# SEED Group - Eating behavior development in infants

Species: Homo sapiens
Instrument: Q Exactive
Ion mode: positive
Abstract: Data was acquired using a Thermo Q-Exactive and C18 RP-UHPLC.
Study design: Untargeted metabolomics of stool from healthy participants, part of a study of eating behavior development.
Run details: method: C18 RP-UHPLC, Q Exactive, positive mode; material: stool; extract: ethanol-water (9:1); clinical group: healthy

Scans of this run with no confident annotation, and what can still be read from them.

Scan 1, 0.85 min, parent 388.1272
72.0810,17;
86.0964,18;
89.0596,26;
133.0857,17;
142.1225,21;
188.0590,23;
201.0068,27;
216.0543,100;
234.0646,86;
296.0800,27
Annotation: By mass alone: 142.1225 C8H16NO+, 89.0596 C4H9O2+, 86.0964 C5H12N+.

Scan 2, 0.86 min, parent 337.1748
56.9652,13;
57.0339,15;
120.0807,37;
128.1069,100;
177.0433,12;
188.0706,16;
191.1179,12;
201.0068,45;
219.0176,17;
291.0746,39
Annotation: Precursor loses C6H10O4 to 191.1179. Tentative composition C17H25N2O5+. This ion alone may not settle the call.

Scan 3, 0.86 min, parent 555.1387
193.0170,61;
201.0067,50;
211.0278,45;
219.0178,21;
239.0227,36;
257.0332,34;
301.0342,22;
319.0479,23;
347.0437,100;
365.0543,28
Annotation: Ranked ion formulas (unconfirmed): C22H27N4O11S+, score 0.12.

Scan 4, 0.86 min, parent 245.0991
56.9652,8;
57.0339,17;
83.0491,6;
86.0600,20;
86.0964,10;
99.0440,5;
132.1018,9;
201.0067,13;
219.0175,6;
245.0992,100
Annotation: By mass alone: 86.0964 C5H12N+, 86.0600 C4H8NO+, 57.0339 C3H5O+.

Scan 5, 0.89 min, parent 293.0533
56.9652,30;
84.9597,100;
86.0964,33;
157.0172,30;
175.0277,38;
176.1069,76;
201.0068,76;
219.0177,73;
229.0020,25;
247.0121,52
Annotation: Reads as calcium adduct ion (CaC9H17O8+).

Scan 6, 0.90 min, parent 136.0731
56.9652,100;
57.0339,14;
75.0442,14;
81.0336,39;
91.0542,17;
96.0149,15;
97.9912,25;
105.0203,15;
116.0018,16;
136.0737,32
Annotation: Composition C6H11NNaO+; not identified further. This ion alone may not settle the call. Much of the strong signal is not assigned to this ion.

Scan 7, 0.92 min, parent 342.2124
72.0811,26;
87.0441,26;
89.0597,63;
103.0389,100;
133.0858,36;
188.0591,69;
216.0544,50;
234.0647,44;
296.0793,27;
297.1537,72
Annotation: Tentative composition C14H32NO8+. A better scan would help confirm this.

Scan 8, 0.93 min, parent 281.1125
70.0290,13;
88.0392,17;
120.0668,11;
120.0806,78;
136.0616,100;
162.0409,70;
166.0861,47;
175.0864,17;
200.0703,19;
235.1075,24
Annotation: Precursor loses CH2O2 to 235.1075. Peaks explained: 235.1075 C12H15N2O3+, 200.0703 C12H10NO2+, 166.0861 C9H12NO2+, 120.0806 C8H10N+. Composition C13H17N2O5+; not identified further. Class: Carboxylic acids and derivatives.
